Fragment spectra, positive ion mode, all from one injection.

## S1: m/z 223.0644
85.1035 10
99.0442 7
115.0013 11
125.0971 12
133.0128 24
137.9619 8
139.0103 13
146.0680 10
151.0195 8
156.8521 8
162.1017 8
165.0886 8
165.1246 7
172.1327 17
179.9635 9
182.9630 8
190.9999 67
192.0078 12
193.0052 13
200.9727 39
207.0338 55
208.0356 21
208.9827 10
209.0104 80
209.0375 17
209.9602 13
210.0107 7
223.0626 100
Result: By mass alone: 125.0971 C8H13O+. It comes off at 7.2 min.

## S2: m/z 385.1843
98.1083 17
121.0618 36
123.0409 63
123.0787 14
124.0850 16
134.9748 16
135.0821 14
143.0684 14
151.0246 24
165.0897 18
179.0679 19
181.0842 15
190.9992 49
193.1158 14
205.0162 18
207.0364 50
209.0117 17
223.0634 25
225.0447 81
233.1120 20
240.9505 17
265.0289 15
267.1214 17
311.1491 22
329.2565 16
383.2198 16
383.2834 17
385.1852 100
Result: Best ion formula, uncertain: C19H29O8+. This scan alone may not settle the call. Some main peaks are unassigned, so the spectrum may be mixed. It comes off at 7.2 min.

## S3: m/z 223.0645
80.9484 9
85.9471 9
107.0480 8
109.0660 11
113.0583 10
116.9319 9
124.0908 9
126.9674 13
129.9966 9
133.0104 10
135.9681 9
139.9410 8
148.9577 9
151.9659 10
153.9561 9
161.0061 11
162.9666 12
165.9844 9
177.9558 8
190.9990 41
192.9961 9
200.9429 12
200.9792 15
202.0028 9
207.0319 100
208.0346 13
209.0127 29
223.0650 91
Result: By mass alone: 109.0660 C7H9O+. It comes off at 7.2 min.

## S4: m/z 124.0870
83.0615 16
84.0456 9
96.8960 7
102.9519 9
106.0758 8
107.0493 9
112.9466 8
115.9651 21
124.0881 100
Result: Composition C6H10N3+; not identified further. This scan alone may not settle the call. It comes off at 7.2 min.

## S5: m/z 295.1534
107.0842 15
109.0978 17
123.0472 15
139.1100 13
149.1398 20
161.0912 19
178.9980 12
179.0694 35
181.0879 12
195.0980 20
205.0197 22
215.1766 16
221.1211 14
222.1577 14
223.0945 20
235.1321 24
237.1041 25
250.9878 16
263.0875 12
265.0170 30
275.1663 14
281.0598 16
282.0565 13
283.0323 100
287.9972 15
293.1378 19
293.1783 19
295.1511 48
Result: Losses from the precursor: C2H4O2 to 235.1321. By mass alone: 149.1398 C5H17N4O+. It comes off at 7.4 min.

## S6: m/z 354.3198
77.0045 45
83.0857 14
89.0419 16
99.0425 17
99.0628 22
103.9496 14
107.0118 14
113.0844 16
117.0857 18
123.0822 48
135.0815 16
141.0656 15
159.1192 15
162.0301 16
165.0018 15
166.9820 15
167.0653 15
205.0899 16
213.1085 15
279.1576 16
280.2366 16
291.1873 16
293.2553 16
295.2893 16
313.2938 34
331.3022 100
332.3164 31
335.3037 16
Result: By mass alone: 141.0656 C6H9N2O2+, 135.0815 C9H11O+, 83.0857 C6H11+. It comes off at 7.4 min.

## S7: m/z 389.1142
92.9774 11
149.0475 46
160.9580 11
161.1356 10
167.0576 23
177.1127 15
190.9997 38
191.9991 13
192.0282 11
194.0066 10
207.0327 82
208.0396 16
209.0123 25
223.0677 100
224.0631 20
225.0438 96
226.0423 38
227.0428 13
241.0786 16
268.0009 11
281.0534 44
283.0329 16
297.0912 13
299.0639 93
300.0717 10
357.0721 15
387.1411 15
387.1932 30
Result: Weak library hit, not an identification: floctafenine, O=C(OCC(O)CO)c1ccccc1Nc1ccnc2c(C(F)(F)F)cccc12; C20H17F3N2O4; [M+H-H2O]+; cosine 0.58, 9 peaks. It comes off at 7.4 min.

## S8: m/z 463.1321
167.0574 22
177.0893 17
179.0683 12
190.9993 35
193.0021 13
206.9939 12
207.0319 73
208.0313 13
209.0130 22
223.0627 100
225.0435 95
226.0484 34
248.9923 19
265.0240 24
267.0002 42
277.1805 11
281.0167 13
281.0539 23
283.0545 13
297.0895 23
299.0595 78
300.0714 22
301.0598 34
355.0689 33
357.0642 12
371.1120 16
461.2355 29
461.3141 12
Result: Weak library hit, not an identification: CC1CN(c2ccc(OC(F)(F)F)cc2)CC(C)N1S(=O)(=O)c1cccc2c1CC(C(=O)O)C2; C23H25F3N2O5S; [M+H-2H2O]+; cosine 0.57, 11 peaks. It comes off at 7.3 min.

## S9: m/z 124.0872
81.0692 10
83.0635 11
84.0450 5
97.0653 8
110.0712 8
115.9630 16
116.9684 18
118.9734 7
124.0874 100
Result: Best ion formula, uncertain: C6H10N3+. It comes off at 7.3 min.

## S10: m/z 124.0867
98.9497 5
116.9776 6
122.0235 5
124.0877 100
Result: Best ion formula, uncertain: C6H10N3+. It comes off at 7.2 min.

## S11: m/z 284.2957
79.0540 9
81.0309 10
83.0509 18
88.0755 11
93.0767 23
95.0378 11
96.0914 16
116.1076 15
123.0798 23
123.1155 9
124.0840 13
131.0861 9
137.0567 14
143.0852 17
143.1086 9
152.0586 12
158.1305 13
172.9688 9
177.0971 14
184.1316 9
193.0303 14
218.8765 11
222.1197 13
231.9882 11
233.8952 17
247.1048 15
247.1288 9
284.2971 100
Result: Best ion formula, uncertain: C18H38NO+. Some main peaks are unassigned, so the spectrum may be mixed. It comes off at 7.2 min.

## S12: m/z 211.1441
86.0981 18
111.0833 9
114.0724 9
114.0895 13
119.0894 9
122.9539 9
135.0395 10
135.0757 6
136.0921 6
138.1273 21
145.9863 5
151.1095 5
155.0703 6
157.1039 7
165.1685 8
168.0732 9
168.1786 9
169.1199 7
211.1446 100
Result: C11H19N2O2+; most likely C11H18N2O2 as [M+H]+. No structure assigned. It comes off at 7.5 min.

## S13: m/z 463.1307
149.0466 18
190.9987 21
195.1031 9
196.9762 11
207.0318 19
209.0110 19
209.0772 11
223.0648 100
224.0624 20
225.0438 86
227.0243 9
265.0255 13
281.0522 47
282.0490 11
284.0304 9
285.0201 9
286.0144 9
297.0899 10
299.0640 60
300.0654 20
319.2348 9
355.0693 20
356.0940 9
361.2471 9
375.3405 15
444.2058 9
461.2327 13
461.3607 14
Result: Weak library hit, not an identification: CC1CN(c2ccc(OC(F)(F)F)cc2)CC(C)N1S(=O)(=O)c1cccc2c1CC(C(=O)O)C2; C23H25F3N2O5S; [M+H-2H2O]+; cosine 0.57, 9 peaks. It comes off at 7.3 min.

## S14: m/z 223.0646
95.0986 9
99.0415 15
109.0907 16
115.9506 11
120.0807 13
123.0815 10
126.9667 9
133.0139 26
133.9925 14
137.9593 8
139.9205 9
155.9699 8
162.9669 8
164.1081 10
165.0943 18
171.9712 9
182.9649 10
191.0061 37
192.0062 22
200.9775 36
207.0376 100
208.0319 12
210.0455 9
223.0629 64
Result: By mass alone: 120.0807 C8H10N+. It comes off at 7.4 min.

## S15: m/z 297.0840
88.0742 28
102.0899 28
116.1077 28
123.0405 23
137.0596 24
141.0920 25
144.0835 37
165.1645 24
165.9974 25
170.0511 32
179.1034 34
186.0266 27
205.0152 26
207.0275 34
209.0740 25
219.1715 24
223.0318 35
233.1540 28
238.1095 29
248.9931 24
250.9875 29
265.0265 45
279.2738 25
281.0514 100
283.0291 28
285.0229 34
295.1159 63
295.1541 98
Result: Best ion formula, uncertain: C12H13F3N2NaO2+. This scan alone may not settle the call. Some main peaks are unassigned, so the spectrum may be mixed. It comes off at 7.4 min.

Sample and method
Sample origin: Eggerthella lenta
MS platform: maXis
Preparation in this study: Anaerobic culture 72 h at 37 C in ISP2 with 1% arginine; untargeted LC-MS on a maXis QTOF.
Method: maXis
Setting: anaerobic, 37 C
Medium: ISP2 with 1% arginine
Strain: 16A
Time: 72 h
Study: UCSF E lenta cultures of 30 isolates
